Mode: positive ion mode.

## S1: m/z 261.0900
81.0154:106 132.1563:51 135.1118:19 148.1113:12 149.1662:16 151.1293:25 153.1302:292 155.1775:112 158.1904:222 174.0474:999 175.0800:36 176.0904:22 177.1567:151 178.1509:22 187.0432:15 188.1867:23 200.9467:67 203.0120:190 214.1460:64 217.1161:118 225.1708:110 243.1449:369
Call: Best ion formula, uncertain: C8H18N2NaO4S+. A better scan would help confirm this. Some main peaks are unassigned, so the spectrum may be mixed. tR 113 s.

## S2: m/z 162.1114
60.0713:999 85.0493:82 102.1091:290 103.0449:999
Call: Composition C7H16NO3+; not identified further. A better scan would help confirm this. Some main peaks are unassigned, so the spectrum may be mixed. tR 113 s.

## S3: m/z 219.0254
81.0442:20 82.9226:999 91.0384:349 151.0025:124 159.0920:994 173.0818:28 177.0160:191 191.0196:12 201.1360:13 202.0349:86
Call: Reads as inorganic or metal-containing ion. A better scan would help confirm this. tR 111 s.

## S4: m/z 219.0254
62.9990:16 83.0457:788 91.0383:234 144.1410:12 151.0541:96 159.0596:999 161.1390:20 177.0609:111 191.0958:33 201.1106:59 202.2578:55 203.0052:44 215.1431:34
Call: Reads as inorganic or metal-containing ion. A better scan would help confirm this. tR 111 s.

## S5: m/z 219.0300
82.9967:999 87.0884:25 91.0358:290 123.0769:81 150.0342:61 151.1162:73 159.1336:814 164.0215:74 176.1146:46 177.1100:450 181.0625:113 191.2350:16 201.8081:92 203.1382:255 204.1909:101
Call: Reads as inorganic or metal-containing ion. A better scan would help confirm this. tR 113 s.

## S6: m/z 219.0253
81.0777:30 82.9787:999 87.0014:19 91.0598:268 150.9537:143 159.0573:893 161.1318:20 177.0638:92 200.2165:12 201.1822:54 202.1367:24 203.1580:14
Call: Reads as inorganic or metal-containing ion. A better scan would help confirm this. tR 110 s.

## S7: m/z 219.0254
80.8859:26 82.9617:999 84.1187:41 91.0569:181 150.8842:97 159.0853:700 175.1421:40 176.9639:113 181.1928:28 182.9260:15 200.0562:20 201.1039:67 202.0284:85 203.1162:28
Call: Reads as inorganic or metal-containing ion. A better scan would help confirm this. tR 112 s.

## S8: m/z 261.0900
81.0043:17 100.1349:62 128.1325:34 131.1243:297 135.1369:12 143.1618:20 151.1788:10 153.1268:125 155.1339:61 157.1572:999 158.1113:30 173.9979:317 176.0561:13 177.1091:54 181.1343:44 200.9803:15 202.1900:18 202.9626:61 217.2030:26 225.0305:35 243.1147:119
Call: Best ion formula, uncertain: C8H18N2NaO4S+. A better scan would help confirm this. Some main peaks are unassigned, so the spectrum may be mixed. tR 111 s.

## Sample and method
MS platform: LTQ Orbitrap Velos (Thermo Scientific)
Run type: pooled QC
Title: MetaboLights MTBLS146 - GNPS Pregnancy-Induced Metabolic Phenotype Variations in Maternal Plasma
